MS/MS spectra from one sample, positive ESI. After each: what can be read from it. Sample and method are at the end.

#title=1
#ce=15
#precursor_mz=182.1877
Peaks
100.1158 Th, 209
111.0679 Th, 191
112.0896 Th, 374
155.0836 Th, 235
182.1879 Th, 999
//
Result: Ion formula probably C12H24N+. This scan alone may not settle the call. Some main peaks are unassigned, so the spectrum may be mixed. RT 11.3 min.

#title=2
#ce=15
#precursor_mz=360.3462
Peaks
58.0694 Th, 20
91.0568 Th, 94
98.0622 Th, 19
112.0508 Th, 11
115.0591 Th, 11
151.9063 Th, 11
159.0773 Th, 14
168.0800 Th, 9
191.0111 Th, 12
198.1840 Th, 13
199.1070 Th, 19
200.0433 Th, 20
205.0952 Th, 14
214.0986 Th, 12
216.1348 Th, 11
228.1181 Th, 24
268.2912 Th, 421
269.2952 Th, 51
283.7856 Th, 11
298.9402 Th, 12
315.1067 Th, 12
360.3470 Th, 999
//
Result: Ion formula probably C21H46NO3+. This spectrum alone may not be enough to confirm it. RT 10.9 min.

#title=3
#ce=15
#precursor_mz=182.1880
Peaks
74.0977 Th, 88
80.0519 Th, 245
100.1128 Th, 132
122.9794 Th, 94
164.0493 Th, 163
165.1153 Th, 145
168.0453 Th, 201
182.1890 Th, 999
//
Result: Ion formula probably C12H24N+. This scan alone may not settle the call. RT 11.3 min.

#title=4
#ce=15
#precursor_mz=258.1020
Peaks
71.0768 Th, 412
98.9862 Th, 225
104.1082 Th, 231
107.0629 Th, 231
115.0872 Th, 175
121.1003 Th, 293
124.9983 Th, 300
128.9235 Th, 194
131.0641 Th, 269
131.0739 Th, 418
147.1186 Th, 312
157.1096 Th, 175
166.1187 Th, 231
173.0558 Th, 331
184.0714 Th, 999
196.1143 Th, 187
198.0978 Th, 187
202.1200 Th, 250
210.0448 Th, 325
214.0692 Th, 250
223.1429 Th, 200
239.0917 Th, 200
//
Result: Small ions: 115.0872 C5H11N2O+, 104.1082 C5H14NO+. Possible markers: 104.1082 (choline). No confident formula. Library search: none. RT 10.9 min.

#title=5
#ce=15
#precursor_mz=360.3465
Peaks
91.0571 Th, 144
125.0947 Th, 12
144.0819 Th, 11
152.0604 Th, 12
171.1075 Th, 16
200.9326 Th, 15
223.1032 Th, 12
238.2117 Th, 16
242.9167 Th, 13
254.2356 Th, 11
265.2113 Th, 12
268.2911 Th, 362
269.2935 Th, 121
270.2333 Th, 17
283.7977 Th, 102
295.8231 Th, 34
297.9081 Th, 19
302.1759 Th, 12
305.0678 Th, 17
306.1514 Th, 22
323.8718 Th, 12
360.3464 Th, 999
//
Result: Ion formula probably C21H46NO3+. This spectrum alone may not be enough to confirm it. RT 11.0 min.

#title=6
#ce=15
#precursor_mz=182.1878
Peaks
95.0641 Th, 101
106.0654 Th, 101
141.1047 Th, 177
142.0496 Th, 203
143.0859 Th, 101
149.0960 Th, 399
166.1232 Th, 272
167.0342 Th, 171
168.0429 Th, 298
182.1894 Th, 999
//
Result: Ion formula probably C12H24N+. This scan alone may not settle the call. Some main peaks are unassigned, so the spectrum may be mixed. RT 11.2 min.

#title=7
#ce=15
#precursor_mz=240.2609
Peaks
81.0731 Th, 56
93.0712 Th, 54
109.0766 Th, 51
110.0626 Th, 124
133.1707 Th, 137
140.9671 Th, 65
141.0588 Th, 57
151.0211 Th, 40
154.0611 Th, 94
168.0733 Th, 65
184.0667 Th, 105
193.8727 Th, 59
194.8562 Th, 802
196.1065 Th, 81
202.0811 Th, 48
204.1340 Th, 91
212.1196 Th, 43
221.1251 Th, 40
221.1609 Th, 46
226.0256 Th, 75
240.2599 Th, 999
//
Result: No confident formula. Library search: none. RT 11.3 min.

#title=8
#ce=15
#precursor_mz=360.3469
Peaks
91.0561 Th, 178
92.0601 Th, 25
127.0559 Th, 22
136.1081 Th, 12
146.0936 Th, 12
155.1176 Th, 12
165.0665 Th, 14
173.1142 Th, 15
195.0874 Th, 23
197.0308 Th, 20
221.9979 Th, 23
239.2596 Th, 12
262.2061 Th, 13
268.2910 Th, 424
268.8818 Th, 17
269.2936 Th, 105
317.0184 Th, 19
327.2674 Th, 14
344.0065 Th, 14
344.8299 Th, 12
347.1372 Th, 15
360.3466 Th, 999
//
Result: Ion formula probably C21H46NO3+. This spectrum alone may not be enough to confirm it. RT 11.3 min.

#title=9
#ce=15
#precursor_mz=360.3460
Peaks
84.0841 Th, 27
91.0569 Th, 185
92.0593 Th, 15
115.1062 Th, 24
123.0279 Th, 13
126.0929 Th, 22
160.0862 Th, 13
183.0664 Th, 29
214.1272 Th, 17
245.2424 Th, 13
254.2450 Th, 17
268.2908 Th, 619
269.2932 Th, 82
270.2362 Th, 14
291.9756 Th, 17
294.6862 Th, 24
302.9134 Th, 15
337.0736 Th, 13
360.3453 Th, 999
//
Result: Ion formula probably C21H46NO3+. This spectrum alone may not be enough to confirm it. RT 11.1 min.

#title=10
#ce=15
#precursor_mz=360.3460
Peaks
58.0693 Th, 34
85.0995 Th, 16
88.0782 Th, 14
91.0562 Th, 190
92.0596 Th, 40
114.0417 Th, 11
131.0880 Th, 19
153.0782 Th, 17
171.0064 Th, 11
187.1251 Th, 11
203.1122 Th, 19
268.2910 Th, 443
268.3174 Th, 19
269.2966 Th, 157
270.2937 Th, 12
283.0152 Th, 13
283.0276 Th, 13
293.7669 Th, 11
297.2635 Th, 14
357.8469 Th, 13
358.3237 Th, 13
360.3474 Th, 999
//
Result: Ion formula probably C21H46NO3+. This spectrum alone may not be enough to confirm it. RT 11.1 min.

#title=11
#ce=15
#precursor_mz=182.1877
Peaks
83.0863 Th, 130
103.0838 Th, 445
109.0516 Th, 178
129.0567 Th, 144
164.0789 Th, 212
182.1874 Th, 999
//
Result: Ion formula probably C12H24N+. This scan alone may not settle the call. RT 11.3 min.

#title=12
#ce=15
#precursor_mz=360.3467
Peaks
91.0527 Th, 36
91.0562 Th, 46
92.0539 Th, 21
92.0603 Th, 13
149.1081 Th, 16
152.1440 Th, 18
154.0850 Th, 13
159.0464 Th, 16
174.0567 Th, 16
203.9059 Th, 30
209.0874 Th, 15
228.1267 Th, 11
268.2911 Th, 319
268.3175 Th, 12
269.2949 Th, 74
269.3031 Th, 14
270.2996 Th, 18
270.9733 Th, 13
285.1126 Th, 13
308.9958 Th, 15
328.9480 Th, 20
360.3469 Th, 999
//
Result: Ion formula probably C21H46NO3+. This spectrum alone may not be enough to confirm it. RT 10.8 min.

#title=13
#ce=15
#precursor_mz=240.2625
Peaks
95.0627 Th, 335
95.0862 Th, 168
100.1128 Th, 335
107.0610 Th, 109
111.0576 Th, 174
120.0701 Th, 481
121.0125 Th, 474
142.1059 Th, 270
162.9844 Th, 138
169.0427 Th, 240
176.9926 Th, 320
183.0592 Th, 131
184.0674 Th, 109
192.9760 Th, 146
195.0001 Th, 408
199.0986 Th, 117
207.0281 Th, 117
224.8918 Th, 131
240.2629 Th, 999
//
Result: No confident formula. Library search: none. RT 11.4 min.

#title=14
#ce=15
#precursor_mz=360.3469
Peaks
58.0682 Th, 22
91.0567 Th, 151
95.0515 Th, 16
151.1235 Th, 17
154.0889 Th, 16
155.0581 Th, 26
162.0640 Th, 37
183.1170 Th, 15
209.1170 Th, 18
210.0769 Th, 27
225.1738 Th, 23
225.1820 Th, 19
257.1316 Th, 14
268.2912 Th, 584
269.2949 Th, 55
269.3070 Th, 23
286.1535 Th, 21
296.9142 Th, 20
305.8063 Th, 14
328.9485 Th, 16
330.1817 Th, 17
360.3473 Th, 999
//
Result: Ion formula probably C21H46NO3+. This spectrum alone may not be enough to confirm it. RT 10.8 min.

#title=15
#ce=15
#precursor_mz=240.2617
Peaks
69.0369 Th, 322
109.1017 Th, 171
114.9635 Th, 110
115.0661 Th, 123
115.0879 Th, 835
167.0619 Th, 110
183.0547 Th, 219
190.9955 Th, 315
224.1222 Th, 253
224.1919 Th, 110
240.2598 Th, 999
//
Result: No confident formula. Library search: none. RT 11.2 min.

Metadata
Mass spectrometer: Waters SYNAPT G2-S
